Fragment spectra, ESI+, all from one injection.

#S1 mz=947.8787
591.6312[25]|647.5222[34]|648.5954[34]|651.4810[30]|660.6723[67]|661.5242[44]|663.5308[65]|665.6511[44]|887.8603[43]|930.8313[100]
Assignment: Best ion formula, uncertain: C59H115N2O6+. This ion alone may not settle the call. tR 29.1 min.

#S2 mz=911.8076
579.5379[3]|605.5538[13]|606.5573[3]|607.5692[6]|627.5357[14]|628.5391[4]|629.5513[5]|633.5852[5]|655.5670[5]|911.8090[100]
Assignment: Likely formula C57H108O6 ([M+Na]+, ion C57H108NaO6+). Likely class: Glycerolipids. Estimated probability 0.87. tR 29.1 min.
Peak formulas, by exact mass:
911.8090: C57H108NaO6+ (precursor)
655.5670: C41H76NaO4+
633.5852: C41H77O4+
627.5357: C39H72NaO4+
607.5692: C39H75O4+
605.5538: C39H73O4+
579.5379: C37H71O4+

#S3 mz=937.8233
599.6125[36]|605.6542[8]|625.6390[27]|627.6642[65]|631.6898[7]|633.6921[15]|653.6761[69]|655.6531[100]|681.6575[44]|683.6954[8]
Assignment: Composition C59H110NaO6+; not identified further. This scan alone may not settle the call. tR 29.1 min.

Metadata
Sample origin: Homo sapiens
Instrument: LTQ Orbitrap Velos
Run details: time: 48 h; material: cells; treatment: viral protein NSP11 plasmid; strain: HEK293T
Data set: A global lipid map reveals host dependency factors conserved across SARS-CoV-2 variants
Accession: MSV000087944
